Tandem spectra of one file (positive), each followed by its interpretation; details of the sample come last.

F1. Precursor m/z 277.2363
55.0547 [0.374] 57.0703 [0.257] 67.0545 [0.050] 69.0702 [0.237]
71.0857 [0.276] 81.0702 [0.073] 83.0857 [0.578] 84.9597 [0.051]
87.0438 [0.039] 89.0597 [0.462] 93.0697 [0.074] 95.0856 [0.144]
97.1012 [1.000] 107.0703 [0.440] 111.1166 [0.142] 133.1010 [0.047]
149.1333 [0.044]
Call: Tentative composition C15H33O4+. RT = 278 s.
Peak formulas, by exact mass: m/z 55.0547 C4H7+ | m/z 57.0703 C4H9+ | m/z 67.0545 C5H7+ | m/z 69.0702 C5H9+ | m/z 71.0857 C5H11+ | m/z 81.0702 C6H9+ loss of C9H24O4 | m/z 83.0857 C6H11+ loss of C9H22O4 | m/z 93.0697 C7H9+ loss of C8H24O4 | m/z 95.0856 C7H11+ loss of C8H22O4 | m/z 97.1012 C7H13+ loss of C8H20O4 | m/z 107.0703 C4H11O3+ loss of C11H22O | m/z 111.1166 C8H15+ loss of C7H18O4 | m/z 133.1010 C10H13+ loss of C5H20O4 | m/z 149.1333 C11H17+ loss of C4H16O4

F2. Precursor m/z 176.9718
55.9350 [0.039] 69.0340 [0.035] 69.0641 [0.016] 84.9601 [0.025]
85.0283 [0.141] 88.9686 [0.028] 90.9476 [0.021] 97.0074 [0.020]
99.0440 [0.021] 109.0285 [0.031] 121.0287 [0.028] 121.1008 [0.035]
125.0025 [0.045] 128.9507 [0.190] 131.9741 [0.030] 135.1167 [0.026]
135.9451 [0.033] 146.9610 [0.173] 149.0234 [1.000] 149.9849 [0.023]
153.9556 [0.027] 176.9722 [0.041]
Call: Likely inorganic or metal-containing ion. A better scan would help confirm this. RT = 294 s

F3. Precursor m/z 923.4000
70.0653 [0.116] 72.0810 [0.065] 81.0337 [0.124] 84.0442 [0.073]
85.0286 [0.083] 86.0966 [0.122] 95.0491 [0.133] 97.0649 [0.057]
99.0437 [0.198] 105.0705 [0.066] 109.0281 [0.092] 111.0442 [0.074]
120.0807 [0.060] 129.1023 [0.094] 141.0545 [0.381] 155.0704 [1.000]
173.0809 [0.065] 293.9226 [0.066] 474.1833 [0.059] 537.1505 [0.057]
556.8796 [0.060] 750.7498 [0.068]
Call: Low-mass fragments fit 173.0809 C8H13O4+, 155.0704 C8H11O3+, 141.0545 C7H9O3+, 129.1023 C6H13N2O+, 120.0807 C8H10N+, 111.0442 C6H7O2+, 109.0281 C6H5O2+, 105.0705 C8H9+, 99.0437 C5H7O2+, 97.0649 C6H9O+, 95.0491 C6H7O+, 86.0966 C5H12N+, 85.0286 C4H5O2+, 84.0442 C4H6NO+, 81.0337 C5H5O+, 72.0810 C4H10N+, 70.0653 C4H8N+. Formula: undetermined. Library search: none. RT = 266 s

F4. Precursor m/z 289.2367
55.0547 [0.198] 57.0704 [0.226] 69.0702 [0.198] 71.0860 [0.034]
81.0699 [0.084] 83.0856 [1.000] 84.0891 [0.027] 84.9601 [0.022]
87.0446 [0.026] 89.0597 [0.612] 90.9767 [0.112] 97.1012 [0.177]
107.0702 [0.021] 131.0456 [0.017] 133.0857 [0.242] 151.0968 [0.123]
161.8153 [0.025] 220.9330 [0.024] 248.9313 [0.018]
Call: Likely formula C16H32O4 ([M+H]+, ion C16H33O4+). RT = 243 s.
Ranked candidates for C16H32O4 [M+H]+: CC1CCC(C(C)C)C(OCCOCCOCCO)C1 (0.39) | 2-[2-[2-[(E)-dec-5-enoxy]ethoxy]ethoxy]ethanol, CCCCC=CCCCCOCCOCCOCCO (0.11) | other (0.50)
Peak formulas, by exact mass: m/z 55.0547 C4H7+ | m/z 57.0704 C4H9+ | m/z 69.0702 C5H9+ | m/z 81.0699 C6H9+ | m/z 83.0856 C6H11+ | m/z 97.1012 C7H13+ loss of C9H20O4 | m/z 151.0968 C6H15O4+ loss of C10H18

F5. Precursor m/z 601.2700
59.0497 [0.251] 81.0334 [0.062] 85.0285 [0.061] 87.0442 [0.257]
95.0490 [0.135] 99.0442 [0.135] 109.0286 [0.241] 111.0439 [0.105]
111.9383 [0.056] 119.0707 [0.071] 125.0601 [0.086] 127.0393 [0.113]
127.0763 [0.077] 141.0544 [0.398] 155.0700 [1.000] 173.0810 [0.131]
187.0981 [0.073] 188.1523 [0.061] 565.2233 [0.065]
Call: Tentative composition C25H45O16+. RT = 292 s.
Peak formulas, by exact mass: m/z 59.0497 C3H7O+ | m/z 81.0334 C5H5O+ | m/z 85.0285 C4H5O2+ | m/z 87.0442 C4H7O2+ | m/z 95.0490 C6H7O+ | m/z 99.0442 C5H7O2+ | m/z 109.0286 C6H5O2+ | m/z 111.0439 C6H7O2+ | m/z 119.0707 C5H11O3+ | m/z 125.0601 C7H9O2+ | m/z 127.0393 C6H7O3+ | m/z 127.0763 C7H11O2+ | m/z 141.0544 C7H9O3+ | m/z 155.0700 C8H11O3+ | m/z 173.0810 C8H13O4+

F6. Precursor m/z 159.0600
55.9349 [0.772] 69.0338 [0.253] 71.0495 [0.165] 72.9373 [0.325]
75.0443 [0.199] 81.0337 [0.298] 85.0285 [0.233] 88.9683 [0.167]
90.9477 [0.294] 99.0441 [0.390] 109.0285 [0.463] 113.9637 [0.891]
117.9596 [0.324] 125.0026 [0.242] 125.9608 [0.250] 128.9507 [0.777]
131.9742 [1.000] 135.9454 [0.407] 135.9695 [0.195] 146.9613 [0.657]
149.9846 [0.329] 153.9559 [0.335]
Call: Low-mass fragments fit 81.0337 C5H5O+, 71.0495 C4H7O+, 69.0338 C4H5O+. Formula: undetermined. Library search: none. RT = 295 s

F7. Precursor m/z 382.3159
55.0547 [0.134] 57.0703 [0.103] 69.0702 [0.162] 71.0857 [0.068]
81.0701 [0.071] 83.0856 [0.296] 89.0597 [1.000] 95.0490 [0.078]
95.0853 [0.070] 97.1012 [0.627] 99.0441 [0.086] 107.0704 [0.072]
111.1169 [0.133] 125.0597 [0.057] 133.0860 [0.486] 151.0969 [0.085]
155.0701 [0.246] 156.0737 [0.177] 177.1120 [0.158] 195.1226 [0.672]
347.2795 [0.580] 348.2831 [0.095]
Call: Likely formula C19H40O6 ([M+NH4]+, ion C19H44NO6+). RT = 283 s.
Ranked candidates for C19H40O6 [M+NH4]+: CCCCCCCCCC(O)COCCOCCOCCOCCO (0.14) | OCCCCCCCCCCCOCCOCCOCCOCCO (in silico) (0.04) | other (0.82)
Peak formulas, by exact mass: m/z 55.0547 C4H7+ | m/z 57.0703 C4H9+ | m/z 69.0702 C5H9+ | m/z 71.0857 C5H11+ | m/z 81.0701 C6H9+ | m/z 83.0856 C6H11+ | m/z 89.0597 C4H9O2+ | m/z 95.0490 C6H7O+ | m/z 95.0853 C7H11+ | m/z 97.1012 C7H13+ | m/z 99.0441 C5H7O2+ | m/z 107.0704 C4H11O3+ | m/z 111.1169 C8H15+ | m/z 125.0597 C7H9O2+ | m/z 133.0860 C6H13O3+ | m/z 151.0969 C6H15O4+ | m/z 155.0701 C8H11O3+ | m/z 177.1120 C8H17O4+ | m/z 195.1226 C8H19O5+ loss of C11H25NO | m/z 347.2795 C19H39O5+ loss of H2O + NH3

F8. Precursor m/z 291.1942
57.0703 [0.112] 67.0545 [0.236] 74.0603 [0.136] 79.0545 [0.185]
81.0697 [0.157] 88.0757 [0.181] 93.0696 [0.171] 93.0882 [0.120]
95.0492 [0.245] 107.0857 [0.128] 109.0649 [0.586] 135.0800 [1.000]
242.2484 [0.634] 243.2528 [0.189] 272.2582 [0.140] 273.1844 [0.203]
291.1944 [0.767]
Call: Likely formula C18H26O3 ([M+H]+, ion C18H27O3+). RT = 303 s.
Ranked candidates for C18H26O3 [M+H]+: CCC(=O)OC1c2c(C)coc2CC2CCCC(C)C21C (0.07) | CCC(=O)OC1CCC2Cc3occ(C)c3CC2(C)C1C (in silico) (0.03) | other (0.90)
Peak formulas, by exact mass: m/z 57.0703 C4H9+ | m/z 67.0545 C5H7+ | m/z 79.0545 C6H7+ | m/z 81.0697 C6H9+ | m/z 93.0696 C7H9+ loss of C11H18O3 | m/z 95.0492 C6H7O+ loss of C12H20O2 | m/z 107.0857 C8H11+ loss of C10H16O3 | m/z 109.0649 C7H9O+ loss of C11H18O2 | m/z 135.0800 C9H11O+ loss of C9H16O2 | m/z 273.1844 C18H25O2+ loss of H2O | m/z 291.1944 C18H27O3+ (precursor)

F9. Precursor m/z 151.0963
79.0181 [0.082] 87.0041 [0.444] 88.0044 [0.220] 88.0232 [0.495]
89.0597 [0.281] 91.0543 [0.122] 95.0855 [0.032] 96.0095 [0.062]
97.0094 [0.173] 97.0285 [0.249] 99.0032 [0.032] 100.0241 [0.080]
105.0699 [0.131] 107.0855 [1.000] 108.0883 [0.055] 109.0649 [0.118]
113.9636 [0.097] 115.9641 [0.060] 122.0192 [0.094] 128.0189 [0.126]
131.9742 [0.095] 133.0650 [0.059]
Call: Tentative composition C6H15O4+. Much of the strong signal is not assigned to this ion. RT = 275 s

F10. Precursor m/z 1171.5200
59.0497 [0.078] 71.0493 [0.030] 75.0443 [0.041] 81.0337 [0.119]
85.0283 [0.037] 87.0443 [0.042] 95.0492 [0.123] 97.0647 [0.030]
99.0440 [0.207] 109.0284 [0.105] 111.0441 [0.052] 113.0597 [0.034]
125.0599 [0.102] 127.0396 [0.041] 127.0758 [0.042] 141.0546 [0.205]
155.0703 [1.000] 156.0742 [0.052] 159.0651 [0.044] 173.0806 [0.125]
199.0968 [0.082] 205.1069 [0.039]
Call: Low-mass fragments fit 155.0703 C8H11O3+, 141.0546 C7H9O3+, 125.0599 C7H9O2+, 111.0441 C6H7O2+, 109.0284 C6H5O2+, 99.0440 C5H7O2+, 95.0492 C6H7O+, 81.0337 C5H5O+, 59.0497 C3H7O+. Formula: undetermined. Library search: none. RT = 289 s

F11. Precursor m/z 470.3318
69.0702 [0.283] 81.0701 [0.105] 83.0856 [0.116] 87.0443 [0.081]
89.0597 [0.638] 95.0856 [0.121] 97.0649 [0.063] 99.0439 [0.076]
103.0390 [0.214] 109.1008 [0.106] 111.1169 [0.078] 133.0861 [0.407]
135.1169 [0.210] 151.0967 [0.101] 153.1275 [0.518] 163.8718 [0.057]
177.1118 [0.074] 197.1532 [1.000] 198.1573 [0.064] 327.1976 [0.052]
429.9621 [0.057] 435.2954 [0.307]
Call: Likely formula C22H44O9 ([M+NH4]+, ion C22H48NO9+). A better scan would help confirm this. RT = 258 s.
Ranked candidates for C22H44O9 [M+NH4]+: O=C(CCCCCCCCCO)OCCOCCOCCOCCOCCOCCO (in silico) (0.10) | other (0.90)
Peak formulas, by exact mass: m/z 69.0702 C5H9+ | m/z 81.0701 C6H9+ | m/z 83.0856 C6H11+ | m/z 87.0443 C4H7O2+ | m/z 89.0597 C4H9O2+ | m/z 95.0856 C7H11+ | m/z 97.0649 C6H9O+ | m/z 99.0439 C5H7O2+ | m/z 103.0390 C4H7O3+ | m/z 109.1008 C8H13+ | m/z 111.1169 C8H15+ | m/z 133.0861 C6H13O3+ | m/z 135.1169 C10H15+ | m/z 151.0967 C6H15O4+ | m/z 153.1275 C10H17O+ | m/z 177.1118 C8H17O4+ | m/z 197.1532 C12H21O2+ | m/z 435.2954 C22H43O8+ loss of H2O + NH3

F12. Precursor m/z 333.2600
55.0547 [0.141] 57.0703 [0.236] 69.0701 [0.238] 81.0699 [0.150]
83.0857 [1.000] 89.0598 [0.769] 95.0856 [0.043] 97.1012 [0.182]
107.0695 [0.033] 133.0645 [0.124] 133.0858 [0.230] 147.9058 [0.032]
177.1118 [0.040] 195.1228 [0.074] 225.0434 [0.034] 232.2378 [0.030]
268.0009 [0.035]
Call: Low-mass fragments fit 133.0858 C6H13O3+, 97.1012 C7H13+, 89.0598 C4H9O2+, 83.0857 C6H11+, 81.0699 C6H9+, 69.0701 C5H9+, 57.0703 C4H9+, 55.0547 C4H7+. Often a marker: 133.0858 (polyethylene glycol unit), 89.0598 (polyethylene glycol unit); isomers are possible. Formula: undetermined. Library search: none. RT = 247 s

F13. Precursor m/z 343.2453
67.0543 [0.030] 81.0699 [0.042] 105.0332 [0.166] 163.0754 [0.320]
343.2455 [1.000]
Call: Composition C17H36NaO5+; not identified further. This ion alone may not settle the call. RT = 268 s

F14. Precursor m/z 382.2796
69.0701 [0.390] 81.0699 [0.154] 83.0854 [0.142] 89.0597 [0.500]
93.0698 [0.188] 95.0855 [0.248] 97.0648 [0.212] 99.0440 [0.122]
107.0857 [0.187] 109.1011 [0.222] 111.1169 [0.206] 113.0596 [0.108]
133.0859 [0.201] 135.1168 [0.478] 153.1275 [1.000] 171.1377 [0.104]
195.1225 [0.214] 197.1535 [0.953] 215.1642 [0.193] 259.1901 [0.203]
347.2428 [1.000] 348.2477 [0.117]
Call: Tentatively O=C(CCCCCCCCCO)OCCOCCOCCOCCO or a related isomer (C18H36O7, [M+NH4]+). RT = 249 s.
Ranked candidates for C18H36O7 [M+NH4]+: O=C(CCCCCCCCCO)OCCOCCOCCOCCO (0.37) | other (0.63)
Peak formulas, by exact mass: m/z 69.0701 C5H9+ | m/z 81.0699 C6H9+ | m/z 83.0854 C6H11+ | m/z 89.0597 C4H9O2+ | m/z 93.0698 C7H9+ | m/z 95.0855 C7H11+ | m/z 97.0648 C6H9O+ | m/z 99.0440 C5H7O2+ | m/z 107.0857 C8H11+ | m/z 109.1011 C8H13+ | m/z 111.1169 C8H15+ | m/z 113.0596 C6H9O2+ | m/z 133.0859 C6H13O3+ | m/z 135.1168 C10H15+ | m/z 153.1275 C10H17O+ | m/z 171.1377 C10H19O2+ | m/z 195.1225 C8H19O5+ loss of C10H21NO2 | m/z 197.1535 C12H21O2+ loss of C6H19NO5 | m/z 347.2428 C18H35O6+ loss of H2O + NH3

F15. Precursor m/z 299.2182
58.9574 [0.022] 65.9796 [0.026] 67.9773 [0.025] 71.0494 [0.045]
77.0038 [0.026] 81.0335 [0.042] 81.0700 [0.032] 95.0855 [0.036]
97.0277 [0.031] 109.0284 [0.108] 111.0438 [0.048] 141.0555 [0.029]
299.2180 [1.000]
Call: Low-mass fragments fit 95.0855 C7H11+, 81.0700 C6H9+, 81.0335 C5H5O+, 71.0494 C4H7O+. Formula: undetermined. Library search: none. RT = 271 s

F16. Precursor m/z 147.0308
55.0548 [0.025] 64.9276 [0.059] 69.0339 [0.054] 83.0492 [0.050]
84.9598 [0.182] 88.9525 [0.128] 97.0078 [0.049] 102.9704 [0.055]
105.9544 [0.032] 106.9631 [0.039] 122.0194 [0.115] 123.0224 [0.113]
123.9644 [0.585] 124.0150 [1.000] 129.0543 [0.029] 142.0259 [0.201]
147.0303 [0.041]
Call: Low-mass fragments fit 83.0492 C5H7O+, 69.0339 C4H5O+. Formula: undetermined. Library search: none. RT = 244 s

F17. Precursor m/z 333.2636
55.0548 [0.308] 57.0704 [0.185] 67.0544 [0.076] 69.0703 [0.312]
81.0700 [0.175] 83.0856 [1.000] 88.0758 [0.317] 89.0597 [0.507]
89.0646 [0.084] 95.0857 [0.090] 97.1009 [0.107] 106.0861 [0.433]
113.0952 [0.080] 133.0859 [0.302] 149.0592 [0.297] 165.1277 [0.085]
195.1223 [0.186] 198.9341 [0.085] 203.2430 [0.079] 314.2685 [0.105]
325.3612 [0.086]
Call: Likely formula C18H36O5 ([M+H]+, ion C18H37O5+). RT = 278 s.
Ranked candidates for C18H36O5 [M+H]+: C=CCCCCCCCCOCCOCCOCCOCCO (in silico) (0.10) | other (0.90)
Peak formulas, by exact mass: m/z 55.0548 C4H7+ | m/z 57.0704 C4H9+ | m/z 67.0544 C5H7+ | m/z 69.0703 C5H9+ | m/z 81.0700 C6H9+ | m/z 83.0856 C6H11+ | m/z 95.0857 C7H11+ | m/z 97.1009 C7H13+ | m/z 113.0952 C7H13O+ | m/z 165.1277 C11H17O+ loss of C7H20O4 | m/z 195.1223 C8H19O5+ loss of C10H18

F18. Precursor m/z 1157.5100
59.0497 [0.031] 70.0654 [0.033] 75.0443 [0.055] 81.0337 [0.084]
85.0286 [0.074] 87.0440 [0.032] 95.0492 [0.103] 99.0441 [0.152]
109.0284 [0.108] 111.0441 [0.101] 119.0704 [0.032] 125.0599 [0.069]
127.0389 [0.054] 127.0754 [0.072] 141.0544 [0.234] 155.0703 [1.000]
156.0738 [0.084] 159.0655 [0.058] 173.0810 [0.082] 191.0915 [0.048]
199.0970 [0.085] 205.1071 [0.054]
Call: Low-mass fragments fit 173.0810 C8H13O4+, 159.0655 C7H11O4+, 155.0703 C8H11O3+, 141.0544 C7H9O3+, 127.0754 C7H11O2+, 127.0389 C6H7O3+, 125.0599 C7H9O2+, 111.0441 C6H7O2+, 109.0284 C6H5O2+, 99.0441 C5H7O2+, 95.0492 C6H7O+, 85.0286 C4H5O2+, 81.0337 C5H5O+, 75.0443 C3H7O2+. Formula: undetermined. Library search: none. RT = 301 s

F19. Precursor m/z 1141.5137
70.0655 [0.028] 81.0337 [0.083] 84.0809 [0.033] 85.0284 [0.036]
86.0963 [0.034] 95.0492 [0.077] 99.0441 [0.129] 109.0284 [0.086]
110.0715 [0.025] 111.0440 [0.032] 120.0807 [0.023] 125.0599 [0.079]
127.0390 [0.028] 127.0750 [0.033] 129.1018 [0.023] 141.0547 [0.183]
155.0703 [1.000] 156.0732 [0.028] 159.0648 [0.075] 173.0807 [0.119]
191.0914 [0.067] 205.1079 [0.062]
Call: Tentative composition C48H85O30+. This ion alone may not settle the call. RT = 290 s.
Peak formulas, by exact mass: m/z 81.0337 C5H5O+ | m/z 95.0492 C6H7O+ | m/z 99.0441 C5H7O2+ | m/z 109.0284 C6H5O2+ | m/z 125.0599 C7H9O2+ | m/z 141.0547 C7H9O3+ | m/z 155.0703 C8H11O3+ | m/z 159.0648 C7H11O4+ | m/z 173.0807 C8H13O4+ | m/z 191.0914 C8H15O5+ | m/z 205.1079 C9H17O5+

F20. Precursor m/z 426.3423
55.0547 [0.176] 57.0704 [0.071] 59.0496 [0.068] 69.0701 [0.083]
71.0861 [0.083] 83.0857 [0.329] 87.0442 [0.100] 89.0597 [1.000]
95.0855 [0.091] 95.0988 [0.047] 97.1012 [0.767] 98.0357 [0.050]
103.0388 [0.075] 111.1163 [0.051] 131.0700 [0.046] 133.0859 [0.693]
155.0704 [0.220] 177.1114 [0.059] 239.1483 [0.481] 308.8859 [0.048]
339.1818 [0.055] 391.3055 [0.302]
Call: Likely formula C21H44O7 ([M+NH4]+, ion C21H48NO7+). Class: Organooxygen compounds. RT = 273 s.
Ranked candidates for C21H44O7 [M+NH4]+: CCCCCCCCCC(O)COCCOCCOCCOCCOCCO (0.14) | OCCCCCCCCCCCOCCOCCOCCOCCOCCO (in silico) (0.09) | other (0.77)
Peak formulas, by exact mass: m/z 55.0547 C4H7+ | m/z 57.0704 C4H9+ | m/z 59.0496 C3H7O+ | m/z 69.0701 C5H9+ | m/z 71.0861 C5H11+ | m/z 83.0857 C6H11+ | m/z 87.0442 C4H7O2+ | m/z 89.0597 C4H9O2+ | m/z 95.0855 C7H11+ | m/z 97.1012 C7H13+ | m/z 103.0388 C4H7O3+ | m/z 111.1163 C8H15+ | m/z 131.0700 C6H11O3+ | m/z 133.0859 C6H13O3+ | m/z 155.0704 C8H11O3+ | m/z 177.1114 C8H17O4+ | m/z 239.1483 C10H23O6+ loss of C11H25NO | m/z 391.3055 C21H43O6+ loss of H2O + NH3

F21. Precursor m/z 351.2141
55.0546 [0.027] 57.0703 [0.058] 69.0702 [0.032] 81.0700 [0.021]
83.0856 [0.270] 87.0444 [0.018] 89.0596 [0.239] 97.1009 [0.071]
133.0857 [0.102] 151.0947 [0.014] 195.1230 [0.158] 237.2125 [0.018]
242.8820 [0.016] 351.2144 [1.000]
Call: Likely formula C18H32O5 ([M+Na]+, ion C18H32NaO5+). This ion alone may not settle the call. RT = 282 s.
Peak formulas, by exact mass: m/z 55.0546 C4H7+ | m/z 57.0703 C4H9+ | m/z 69.0702 C5H9+ | m/z 81.0700 C6H9+ | m/z 83.0856 C6H11+ | m/z 87.0444 C4H7O2+ | m/z 97.1009 C7H13+ | m/z 195.1230 C8H19O5+ loss of C10H13Na | m/z 351.2144 C18H32NaO5+ (precursor)

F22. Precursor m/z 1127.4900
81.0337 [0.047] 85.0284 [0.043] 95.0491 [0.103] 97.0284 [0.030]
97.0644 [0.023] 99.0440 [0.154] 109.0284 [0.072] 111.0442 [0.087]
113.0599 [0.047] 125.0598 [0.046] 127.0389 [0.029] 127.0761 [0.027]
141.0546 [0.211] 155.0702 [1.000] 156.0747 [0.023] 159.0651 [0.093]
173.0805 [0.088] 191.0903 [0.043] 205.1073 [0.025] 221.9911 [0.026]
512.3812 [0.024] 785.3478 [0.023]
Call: Tentatively Demethyl chromomycin A4, COC(C(=O)C(O)C(C)O)C1Cc2cc3cc(OC4CC(OC5CC(O)C(OC)C(C)O5)C(OC(C)=O)C(C)O4)c(C)c(O)c3c(O)c2C(=O)C1OC1CC(OC2CC(OC3CC(C)(O)C(O)C(C)O3)C(O)C(C)O2)C(O)CO1 or a related isomer (C54H78O25, [M+H]+). RT = 283 s.
Peak formulas, by exact mass: m/z 81.0337 C5H5O+ | m/z 85.0284 C4H5O2+ | m/z 95.0491 C6H7O+ | m/z 99.0440 C5H7O2+ | m/z 109.0284 C6H5O2+ | m/z 111.0442 C6H7O2+ | m/z 113.0599 C6H9O2+ | m/z 125.0598 C7H9O2+ | m/z 141.0546 C7H9O3+ | m/z 155.0702 C8H11O3+ | m/z 159.0651 C7H11O4+ | m/z 173.0805 C8H13O4+

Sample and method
Organism: Homo sapiens
Mass spectrometer: Q Exactive
Preparation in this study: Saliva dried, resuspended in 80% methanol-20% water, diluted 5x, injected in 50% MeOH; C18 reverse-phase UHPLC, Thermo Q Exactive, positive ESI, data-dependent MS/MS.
Sample: time: 12:00 h; extract: 80% methanol; material: saliva
Project: SEED - Saliva Dataset
Tags: saliva, human, SEED
MassIVE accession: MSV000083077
